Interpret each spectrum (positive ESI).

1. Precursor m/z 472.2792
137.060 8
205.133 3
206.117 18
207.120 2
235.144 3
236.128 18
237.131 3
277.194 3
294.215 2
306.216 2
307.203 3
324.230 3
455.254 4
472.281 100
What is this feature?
Best ion formula, uncertain: C26H38N3O5+. Eluted at 2.7 min.
Chance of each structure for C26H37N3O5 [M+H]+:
  COc1cc(CCC(=O)NCCCN(CCCCN)C(=O)CCc2ccc(O)cc2)ccc1O (in silico): 0.07
  COc1cc(CCC(=O)NCCCCNCCCNC(=O)CCc2ccc(O)cc2)ccc1O (in silico): 0.03
  none of these: 0.90
Peaks:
  137.060 = C8H9O2+
  205.133 = C12H17N2O+
  206.117 = C12H16NO2+
  235.144 = C13H19N2O2+
  236.128 = C13H18NO3+
  277.194 = C21H25+ (loss of C5H13N3O5)
  306.216 = C17H28N3O2+ (loss of C9H10O3)
  455.254 = C26H35N2O5+ (loss of NH3)
  472.281 = C26H38N3O5+ (precursor)

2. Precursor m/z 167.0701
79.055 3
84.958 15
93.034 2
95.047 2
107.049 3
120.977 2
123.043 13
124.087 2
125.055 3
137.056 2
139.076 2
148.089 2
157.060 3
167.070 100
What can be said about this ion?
Ion C9H11O3+, likely [M+H]+ of C9H10O3; structure open. Eluted at 2.5 min.

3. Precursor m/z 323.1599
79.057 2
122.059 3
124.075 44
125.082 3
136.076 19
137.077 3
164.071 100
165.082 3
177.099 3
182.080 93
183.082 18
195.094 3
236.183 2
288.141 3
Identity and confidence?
Best ion formula, uncertain: C16H23N2O5+. Eluted at 2.6 min.
Peaks:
  124.075 = C7H10NO+ (loss of C9H13NO4)
  136.076 = C8H10NO+ (loss of C8H13NO4)
  164.071 = C9H10NO2+ (loss of C7H13NO3)
  182.080 = C9H12NO3+ (loss of C7H11NO2)

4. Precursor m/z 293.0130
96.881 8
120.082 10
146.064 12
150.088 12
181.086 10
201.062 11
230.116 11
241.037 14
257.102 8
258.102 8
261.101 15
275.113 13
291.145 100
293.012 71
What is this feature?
Best ion formula, uncertain: C9H10N4NaO2S2+. A better scan would help confirm this. Some main peaks are unassigned, so the spectrum may be mixed. Eluted at 2.2 min.

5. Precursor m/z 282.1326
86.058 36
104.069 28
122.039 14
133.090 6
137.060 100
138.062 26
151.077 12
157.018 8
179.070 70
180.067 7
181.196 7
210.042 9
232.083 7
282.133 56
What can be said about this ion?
Best ion formula, uncertain: C14H20NO5+. Eluted at 2.2 min.
Chance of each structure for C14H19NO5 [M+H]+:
  COc1cc(CCC(=O)NCCCC(=O)O)ccc1O: 0.39
  none of these: 0.61
Peaks:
  104.069 = C4H10NO2+ (loss of C10H10O3)
  137.060 = C8H9O2+ (loss of C6H11NO3)
  179.070 = C10H11O3+ (loss of C4H9NO2)
  282.133 = C14H20NO5+ (precursor)

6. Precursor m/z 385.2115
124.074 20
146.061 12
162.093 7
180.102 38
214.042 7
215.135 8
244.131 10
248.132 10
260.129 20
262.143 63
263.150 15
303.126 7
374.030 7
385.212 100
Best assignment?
Best ion formula, uncertain: C22H29N2O4+. Eluted at 2.2 min.
Peaks:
  146.061 = C9H8NO+
  180.102 = C10H14NO2+
  244.131 = C15H18NO2+ (loss of C7H11NO2)
  248.132 = C17H16N2+•
  260.129 = C15H18NO3+ (loss of C7H11NO)
  262.143 = C15H20NO3+ (loss of C7H9NO)
  263.150 = C15H21NO3+•
  303.126 = C20H17NO2+•
  385.212 = C22H29N2O4+ (precursor)

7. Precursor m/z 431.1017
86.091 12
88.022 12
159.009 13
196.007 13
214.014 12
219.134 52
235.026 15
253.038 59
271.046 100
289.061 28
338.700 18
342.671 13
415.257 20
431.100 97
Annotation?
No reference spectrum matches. Tentative formulas, best first: C19H19N4O6S+ (70% of fragment height). Eluted at 2.4 min.

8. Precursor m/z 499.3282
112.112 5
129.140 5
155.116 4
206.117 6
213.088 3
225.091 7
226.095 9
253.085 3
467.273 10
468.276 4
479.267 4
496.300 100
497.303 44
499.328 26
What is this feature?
Best ion formula, uncertain: C28H43N4O4+. A better scan would help confirm this. Eluted at 2.4 min.

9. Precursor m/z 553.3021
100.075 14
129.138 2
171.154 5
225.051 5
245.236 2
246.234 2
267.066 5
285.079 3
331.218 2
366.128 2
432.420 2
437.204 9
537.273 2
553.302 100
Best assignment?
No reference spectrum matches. No confident formula. Low-mass fragments fit 129.138 C7H17N2+. Eluted at 2.5 min.

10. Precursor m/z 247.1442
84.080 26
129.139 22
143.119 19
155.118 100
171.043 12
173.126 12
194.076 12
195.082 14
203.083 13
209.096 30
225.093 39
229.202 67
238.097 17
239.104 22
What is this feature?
Best ion formula, uncertain: C14H19N2O2+. A better scan would help confirm this. Some main peaks are unassigned, so the spectrum may be mixed. Eluted at 2.5 min.

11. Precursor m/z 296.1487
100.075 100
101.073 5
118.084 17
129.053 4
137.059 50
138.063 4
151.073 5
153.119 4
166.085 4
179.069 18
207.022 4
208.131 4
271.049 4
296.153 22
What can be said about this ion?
Best ion formula, uncertain: C15H22NO5+. A better scan would help confirm this. Eluted at 2.5 min.
Peaks:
  100.075 = C5H10NO+ (loss of C10H12O4)
  137.059 = C8H9O2+ (loss of C7H13NO3)
  179.069 = C10H11O3+ (loss of C5H11NO2)

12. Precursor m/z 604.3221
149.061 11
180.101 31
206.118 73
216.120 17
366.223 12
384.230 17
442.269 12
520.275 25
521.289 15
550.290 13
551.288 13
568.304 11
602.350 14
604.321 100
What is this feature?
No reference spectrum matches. No confident formula. Neutral losses: 3 H2O to 550.290, C6H10O5 to 442.269. Eluted at 2.6 min.

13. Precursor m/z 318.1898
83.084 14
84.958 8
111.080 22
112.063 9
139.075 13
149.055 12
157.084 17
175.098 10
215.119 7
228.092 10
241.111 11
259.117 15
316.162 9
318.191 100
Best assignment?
Best ion formula, uncertain: C15H28NO6+. A better scan would help confirm this. Eluted at 2.1 min.

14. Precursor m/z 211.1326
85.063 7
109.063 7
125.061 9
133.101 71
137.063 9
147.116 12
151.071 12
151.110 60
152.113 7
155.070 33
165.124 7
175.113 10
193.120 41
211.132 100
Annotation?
The ion is C12H19O3+. A better scan would help confirm this. Eluted at 2.3 min.

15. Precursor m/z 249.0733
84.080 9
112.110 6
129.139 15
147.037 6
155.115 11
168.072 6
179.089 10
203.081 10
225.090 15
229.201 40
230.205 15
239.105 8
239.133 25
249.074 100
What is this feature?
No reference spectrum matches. No confident formula. Low-mass fragments fit 84.080 C5H10N+. Commonly read as 84.080 (lysine or pipecolate immonium), though other structures fit. Eluted at 2.5 min.

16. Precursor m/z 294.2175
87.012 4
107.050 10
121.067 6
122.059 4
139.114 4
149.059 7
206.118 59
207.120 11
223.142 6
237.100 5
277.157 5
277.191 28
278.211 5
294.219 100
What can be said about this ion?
Ion C16H28N3O2+, likely [M+H]+ of C16H27N3O2; structure open. Eluted at 2.6 min.
Chance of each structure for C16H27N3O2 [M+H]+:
  Cc1ccc(OCC(=O)NCCCNCCCCN)cc1 (in silico): 0.06
  Cc1ccccc1OCC(=O)NCCCNCCCCN (in silico): 0.03
  COc1cc(C(=O)NCCCNCCCCN)ccc1C (in silico): 0.03
  COc1cccc(CC(=O)NCCCNCCCCN)c1 (in silico): 0.03
  none of these: 0.85
Peaks:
  149.059 = C9H9O2+ (loss of C7H19N3)
  206.118 = C12H16NO2+ (loss of C4H12N2)
  277.191 = C16H25N2O2+ (loss of NH3)
  294.219 = C16H28N3O2+ (precursor)

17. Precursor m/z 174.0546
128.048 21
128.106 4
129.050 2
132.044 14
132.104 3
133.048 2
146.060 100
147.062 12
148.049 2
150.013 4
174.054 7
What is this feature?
The ion is C10H8NO2+. A better scan would help confirm this. Eluted at 2.2 min.
Chance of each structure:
  (2-oxo-2,3-dihydro-1H-indol-3-yl)acetic acid, O=C(O)CC1C(O)=Nc2ccccc21 as [M+H-H2O]+: 0.08
  N-Phenylmaleimide, O=C1C=CC(=O)N1c1ccccc1 as [M+H]+: 0.03
  none of these: 0.89
Peaks:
  132.044 = C8H6NO+ (loss of C2H2O)
  146.060 = C9H8NO+ (loss of CO)
  174.054 = C10H8NO2+ (precursor)

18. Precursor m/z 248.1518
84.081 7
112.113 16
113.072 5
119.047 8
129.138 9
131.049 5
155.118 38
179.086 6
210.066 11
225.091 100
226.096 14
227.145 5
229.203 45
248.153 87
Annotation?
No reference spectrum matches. No confident formula. Low-mass fragments fit 129.138 C7H17N2+, 113.072 C5H9N2O+, 112.113 C7H14N+, 84.081 C5H10N+. Eluted at 2.3 min.

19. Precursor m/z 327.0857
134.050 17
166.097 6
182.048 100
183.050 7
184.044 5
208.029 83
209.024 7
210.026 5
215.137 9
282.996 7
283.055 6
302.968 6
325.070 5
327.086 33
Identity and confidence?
Ion C11H15N6O4S+, likely [M+H]+ of C11H14N6O4S; structure open. Eluted at 2.3 min.
Chance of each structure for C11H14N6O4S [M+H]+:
  CSc1nc(NC(=O)NC(C(=O)O)C(C)O)c2[nH]cnc2n1: 0.50
  none of these: 0.50
Peaks:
  166.097 = C8H12N3O+ (loss of C3H3N3O3S)
  208.029 = C7H6N5OS+ (loss of C4H9NO3)
  209.024 = C6H5N6OS+ (loss of C5H10O3)
  210.026 = C6H4N5O4+ (loss of C5H11NS)
  327.086 = C11H15N6O4S+ (precursor)

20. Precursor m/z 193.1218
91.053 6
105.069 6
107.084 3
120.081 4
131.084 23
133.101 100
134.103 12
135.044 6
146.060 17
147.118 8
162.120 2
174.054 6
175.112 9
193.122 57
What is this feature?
The ion is C12H17O2+. A better scan would help confirm this. Eluted at 2.3 min.
Chance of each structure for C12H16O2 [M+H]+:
  8-tricyclo[5.2.1.02,6]dec-4-enyl acetate, CC(=O)OC1CC2CC1C1C=CCC21: 0.11
  3a,4,5,5a,6,7,8,9b-octahydro-3H-benzo[g][1]benzofuran-2-one, O=C1CC2CCC3CCCC=C3C2O1: 0.05
  none of these: 0.84
Peaks:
  91.053 = C7H7+ (loss of C5H10O2)
  105.069 = C8H9+ (loss of C4H8O2)
  133.101 = C10H13+ (loss of C2H4O2)
  135.044 = C8H7O2+ (loss of C4H10)
  175.112 = C12H15O+ (loss of H2O)
  193.122 = C12H17O2+ (precursor)

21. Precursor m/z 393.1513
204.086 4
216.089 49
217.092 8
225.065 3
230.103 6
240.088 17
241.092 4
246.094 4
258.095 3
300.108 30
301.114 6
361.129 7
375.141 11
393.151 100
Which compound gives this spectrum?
Tentatively COC(=O)NC(C(=O)OC)C(O)Cc1c(C)nc2n(C)c3nc[nH]c3c(=O)n12 (C16H20N6O6, [M+H]+). Eluted at 2.3 min.
Chance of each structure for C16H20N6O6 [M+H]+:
  COC(=O)NC(C(=O)OC)C(O)Cc1c(C)nc2n(C)c3nc[nH]c3c(=O)n12: 0.64
  COC(=O)NC(CC(O)c1c(C)nc2n(C)c3nc[nH]c3c(=O)n12)C(=O)OC (in silico): 0.03
  none of these: 0.33
Peaks:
  204.086 = C8H14NO5+ (loss of C8H7N5O)
  216.089 = C10H10N5O+ (loss of C6H11NO5)
  225.065 = C13H9N2O2+ (loss of C3H12N4O4)
  300.108 = C14H14N5O3+ (loss of C2H7NO3)
  375.141 = C16H19N6O5+ (loss of H2O)
  393.151 = C16H21N6O6+ (precursor)

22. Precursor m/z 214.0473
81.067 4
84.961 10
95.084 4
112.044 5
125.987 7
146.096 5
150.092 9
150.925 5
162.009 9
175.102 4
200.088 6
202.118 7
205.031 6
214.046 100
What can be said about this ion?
Best ion formula, uncertain: C10H9NNaO3+. Another ion of the same compound would help confirm this. Eluted at 2.1 min.

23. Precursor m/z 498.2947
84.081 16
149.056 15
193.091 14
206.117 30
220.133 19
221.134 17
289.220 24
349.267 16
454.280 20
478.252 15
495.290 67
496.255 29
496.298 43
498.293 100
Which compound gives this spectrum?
Best ion formula, uncertain: C28H40N3O5+. Another ion of the same compound would help confirm this. Eluted at 2.6 min.

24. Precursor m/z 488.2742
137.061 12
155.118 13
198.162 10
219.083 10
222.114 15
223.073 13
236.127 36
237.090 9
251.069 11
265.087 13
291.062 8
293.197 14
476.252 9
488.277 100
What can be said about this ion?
Best ion formula, uncertain: C26H38N3O6+. Eluted at 2.5 min.
Peaks:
  155.118 = C8H15N2O+
  222.114 = C15H14N2+•
  223.073 = C13H9N3O+•
  236.127 = C13H18NO3+
  237.090 = C16H13O2+
  251.069 = C16H11O3+
  265.087 = C17H13O3+
  291.062 = C13H11N2O6+ (loss of C13H27N)
  293.197 = C14H29O6+ (loss of C12H9N3)
  488.277 = C26H38N3O6+ (precursor)

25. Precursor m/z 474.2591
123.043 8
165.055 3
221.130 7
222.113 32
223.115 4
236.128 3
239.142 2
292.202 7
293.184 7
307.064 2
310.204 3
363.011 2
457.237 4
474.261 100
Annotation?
[M+H]+ of C25H35N3O6; a weak lead is NCCCN(CCCCNC(=O)CCc1ccc(O)c(O)c1)C(=O)CCc1ccc(O)c(O)c1 or something close to it. Class: Phenols. Eluted at 2.3 min.
Chance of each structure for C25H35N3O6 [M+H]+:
  Di-dihydrocaffeoyl spermidine, O=C(CCc1ccc(O)c(O)c1)NCCCCNCCCNC(=O)CCc1ccc(O)c(O)c1: 0.25
  NCCCCN(CCCNC(=O)CCc1ccc(O)c(O)c1)C(=O)CCc1ccc(O)c(O)c1: 0.20
  NCCCN(CCCCNC(=O)CCc1ccc(O)c(O)c1)C(=O)CCc1ccc(O)c(O)c1: 0.17
  none of these: 0.38
Peaks:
  123.043 = C5H5N3O+•
  165.055 = C9H9O3+
  222.113 = C12H16NO3+
  236.128 = C13H18NO3+
  239.142 = C17H19O+
  292.202 = C16H26N3O2+ (loss of C9H10O4)
  474.261 = C25H36N3O6+ (precursor)

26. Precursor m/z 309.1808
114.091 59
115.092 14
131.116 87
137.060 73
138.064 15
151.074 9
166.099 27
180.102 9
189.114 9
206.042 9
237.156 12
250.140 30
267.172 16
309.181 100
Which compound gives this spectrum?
Ion C16H25N2O4+, likely [M+H]+ of C16H24N2O4; structure open. Class: Phenols. Eluted at 2.3 min.
Chance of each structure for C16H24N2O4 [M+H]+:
  COc1cc(CCC(=O)NCCCCNC(C)=O)ccc1O (in silico): 0.13
  none of these: 0.87
Peaks:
  114.091 = C6H12NO+ (loss of C10H13NO3)
  137.060 = C8H9O2+ (loss of C8H16N2O2)
  151.074 = C9H11O2+ (loss of C7H14N2O2)
  166.099 = C10H14O2+•
  180.102 = C10H14NO2+ (loss of C6H11NO2)
  189.114 = C12H15NO+•
  267.172 = C14H23N2O3+ (loss of C2H2O)
  309.181 = C16H25N2O4+ (precursor)

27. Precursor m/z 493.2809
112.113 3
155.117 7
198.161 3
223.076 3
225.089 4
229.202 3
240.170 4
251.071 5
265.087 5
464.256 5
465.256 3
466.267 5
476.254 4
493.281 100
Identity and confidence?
[M+H]+ of C28H36N4O4; a weak lead is O=C1C2c3cc(ccc3OC2c2ccc(O)cc2)C2CC(O)=NCCCN1CCCCNCCCN2 or something close to it. A better scan would help confirm this. Eluted at 2.5 min.
Chance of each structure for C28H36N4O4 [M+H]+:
  O=C1C2c3cc(ccc3OC2c2ccc(O)cc2)C2CC(O)=NCCCN1CCCCNCCCN2: 0.38
  O=C1CC2NCCCNCCCCN(CCCN1)C(=O)C1c3c(cccc32)OC1c1ccc(O)cc1: 0.11
  O=C1CC2NCCCNCCCCN(CCCN1)C(=O)C=Cc1ccc(O)c(c1)Oc1ccc2cc1: 0.05
  none of these: 0.46
Peaks:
  112.113 = C7H14N+
  155.117 = C8H15N2O+
  198.161 = C10H20N3O+
  223.076 = C15H11O2+
  225.089 = C13H11N3O+•
  229.202 = C11H25N4O+
  240.170 = C12H22N3O2+
  251.071 = C16H11O3+
  265.087 = C17H13O3+
  464.256 = C27H34N3O4+ (loss of CH3N)
  466.267 = C27H36N3O4+ (loss of HCN)
  476.254 = C28H34N3O4+ (loss of NH3)
  493.281 = C28H37N4O4+ (precursor)

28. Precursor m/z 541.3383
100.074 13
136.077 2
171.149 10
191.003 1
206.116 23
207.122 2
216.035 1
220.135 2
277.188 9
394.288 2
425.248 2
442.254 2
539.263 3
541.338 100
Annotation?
Ion C30H45N4O5+, likely [M+H]+ of C30H44N4O5; structure open. Class: Phenols. A better scan would help confirm this. Eluted at 2.7 min.
Chance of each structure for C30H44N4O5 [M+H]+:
  CC(=O)NCCCNCCCCN(CCCNC(=O)CCc1ccc(O)cc1)C(=O)CCc1ccc(O)cc1 (in silico): 0.14
  none of these: 0.86
Peaks:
  136.077 = C8H10NO+
  171.149 = C9H19N2O+
  541.338 = C30H45N4O5+ (precursor)

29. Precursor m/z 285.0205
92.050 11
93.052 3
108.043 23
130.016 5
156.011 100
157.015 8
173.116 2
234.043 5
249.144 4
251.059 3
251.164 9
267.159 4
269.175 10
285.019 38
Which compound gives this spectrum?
Tentatively Sulfachloropyridazine, Nc1ccc(S(=O)(=O)Nc2ccc(Cl)nn2)cc1 (C10H9ClN4O2S, [M+H]+). Class: Benzene and substituted derivatives. A better scan would help confirm this. Eluted at 2.6 min.
Chance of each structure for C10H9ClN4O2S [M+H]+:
  Sulfachloropyridazine, Nc1ccc(S(=O)(=O)Nc2ccc(Cl)nn2)cc1: 0.54
  Sulfaclozine, Nc1ccc(S(=O)(=O)Nc2cncc(Cl)n2)cc1: 0.23
  none of these: 0.23
Peaks:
  92.050 = C6H6N+ (loss of C4H4ClN3O2S)
  108.043 = C6H6NO+ (loss of C4H4ClN3OS)
  130.016 = C4H5ClN3+ (loss of C6H5NO2S)
  156.011 = C6H6NO2S+ (loss of C4H4ClN3)
  285.019 = C10H10ClN4O2S+ (precursor)

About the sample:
Organism or sample type: Homo sapiens
Mass spectrometer: impact
Time: day 2
Method: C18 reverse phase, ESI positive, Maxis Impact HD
Material: feces
Clinical group: healthy
Extract: ethanol-water (9:1)
Title: Malawi Legume Study
